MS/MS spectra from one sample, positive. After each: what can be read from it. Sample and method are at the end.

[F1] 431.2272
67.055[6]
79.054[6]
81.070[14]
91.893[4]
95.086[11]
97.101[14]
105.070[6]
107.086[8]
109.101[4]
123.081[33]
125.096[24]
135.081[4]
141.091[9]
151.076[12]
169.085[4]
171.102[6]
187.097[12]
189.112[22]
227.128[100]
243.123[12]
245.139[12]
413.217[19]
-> Tentative composition C21H35O9+. RT = 3.8 min.
Peaks:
413.217 C21H33O8+ loss of H2O
245.139 C12H21O5+
243.123 C12H19O5+
227.128 C12H19O4+
189.112 C9H17O4+
187.097 C9H15O4+
171.102 C9H15O3+
169.085 C9H13O3+
151.076 C9H11O2+
141.091 C8H13O2+
135.081 C9H11O+
125.096 C8H13O+
123.081 C8H11O+
109.101 C8H13+
107.086 C8H11+
105.070 C8H9+
97.101 C7H13+
95.086 C7H11+
81.070 C6H9+
79.054 C6H7+
67.055 C5H7+

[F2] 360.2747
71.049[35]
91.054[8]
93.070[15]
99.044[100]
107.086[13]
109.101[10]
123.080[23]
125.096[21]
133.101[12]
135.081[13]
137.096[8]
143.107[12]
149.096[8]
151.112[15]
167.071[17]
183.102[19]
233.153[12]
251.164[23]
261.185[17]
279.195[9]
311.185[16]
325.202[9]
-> Tentative composition C19H38NO5+. (p = 0.66). RT = 3.9 min.
Peaks:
279.195 C17H27O3+ loss of C2H11NO2
261.185 C17H25O2+ loss of C2H13NO3
183.102 C10H15O3+
167.071 C9H11O3+
151.112 C10H15O+
149.096 C10H13O+
143.107 C8H15O2+
137.096 C9H13O+
135.081 C9H11O+
133.101 C10H13+
125.096 C8H13O+
123.080 C8H11O+
109.101 C8H13+
107.086 C8H11+
99.044 C5H7O2+
93.070 C7H9+
91.054 C7H7+
71.049 C4H7O+

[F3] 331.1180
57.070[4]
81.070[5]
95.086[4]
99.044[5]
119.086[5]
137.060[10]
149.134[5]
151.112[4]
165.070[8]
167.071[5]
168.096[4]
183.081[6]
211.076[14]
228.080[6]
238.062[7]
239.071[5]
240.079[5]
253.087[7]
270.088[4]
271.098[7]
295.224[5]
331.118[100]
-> Tentative composition C18H19O6+. (p = 0.79). RT = 4.1 min.
Structure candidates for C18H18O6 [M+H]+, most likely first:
COC(=O)Cc1ccc(O)c(-c2cc(CC(=O)OC)ccc2O)c1 (0.07)
COC(=O)Cc1ccc(O)c(-c2cc(CC(=O)CO)ccc2O)c1 (0.05)
COc1c2c(c(C=O)c3c(COC(C)=O)coc13)C(C)C(O)C=C2 (0.05)
not listed (0.83)
Peaks:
331.118 precursor
271.098 C16H15O4+ loss of C2H4O2
270.088 C16H14O4+•
253.087 C16H13O3+ loss of C2H6O3
240.079 C15H12O3+•
239.071 C15H11O3+ loss of C3H8O3
211.076 C14H11O2+
183.081 C13H11O+
167.071 C9H11O3+
165.070 C13H9+
151.112 C10H15O+
137.060 C8H9O2+
119.086 C9H11+
99.044 C5H7O2+
95.086 C7H11+
81.070 C6H9+
57.070 C4H9+

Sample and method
Organism or sample type: Homo sapiens
MS platform: Q Exactive
Material: skin swab
Project: Pharm vs Control Skin study
